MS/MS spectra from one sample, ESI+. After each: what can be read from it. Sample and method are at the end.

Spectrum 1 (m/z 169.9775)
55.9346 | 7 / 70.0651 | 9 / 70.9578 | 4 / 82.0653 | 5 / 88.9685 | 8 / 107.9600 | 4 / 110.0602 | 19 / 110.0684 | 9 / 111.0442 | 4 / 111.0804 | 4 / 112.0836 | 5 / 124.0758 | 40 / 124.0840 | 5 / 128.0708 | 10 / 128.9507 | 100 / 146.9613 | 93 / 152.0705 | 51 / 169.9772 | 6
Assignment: Probably not a sample metabolite as such: iron adduct ion, FeC4H6N2O2+. Estimated probability 0.73. tR 2.8 min.

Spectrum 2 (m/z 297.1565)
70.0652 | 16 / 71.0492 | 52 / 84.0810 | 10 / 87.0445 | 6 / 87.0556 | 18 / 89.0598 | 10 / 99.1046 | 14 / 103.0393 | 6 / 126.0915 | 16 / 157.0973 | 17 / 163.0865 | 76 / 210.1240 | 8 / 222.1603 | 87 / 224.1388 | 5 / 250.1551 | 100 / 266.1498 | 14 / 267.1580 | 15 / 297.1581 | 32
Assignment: Candidate ion formulas, none certain: C13H21N4O4+ 0.62. Top candidate: [M+H]+ of C13H20N4O4. Under C13H21N4O4+: fragments: 224.1388 C11H18N3O2+, 222.1603 C12H20N3O+, 210.1240 C10H16N3O2+, 163.0865 C9H11N2O+, 157.0973 C7H13N2O2+, 126.0915 C7H12NO+, 103.0393 C4H7O3+, 89.0598 C4H9O2+, 87.0556 C3H7N2O+, 87.0445 C4H7O2+, 84.0810 C5H10N+, 71.0492 C4H7O+, 70.0652 C4H8N+. tR 2.8 min.

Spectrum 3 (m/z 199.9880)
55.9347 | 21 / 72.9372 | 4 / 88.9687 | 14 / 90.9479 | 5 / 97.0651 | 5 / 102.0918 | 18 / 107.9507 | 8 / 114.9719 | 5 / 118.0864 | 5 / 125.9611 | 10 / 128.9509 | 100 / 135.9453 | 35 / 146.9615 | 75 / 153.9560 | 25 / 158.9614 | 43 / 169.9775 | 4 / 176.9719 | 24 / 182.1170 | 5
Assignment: Reads as inorganic or metal-containing ion. Estimated probability 0.80. tR 2.8 min.

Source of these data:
Species named by the depositors: Cyanobacteria
MS platform: Q Exactive
Study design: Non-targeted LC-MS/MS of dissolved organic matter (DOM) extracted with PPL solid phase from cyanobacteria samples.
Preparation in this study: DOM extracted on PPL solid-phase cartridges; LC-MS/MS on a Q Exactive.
Material: dissolved organic matter PPL extract
Extract: PPL solid phase extraction
Data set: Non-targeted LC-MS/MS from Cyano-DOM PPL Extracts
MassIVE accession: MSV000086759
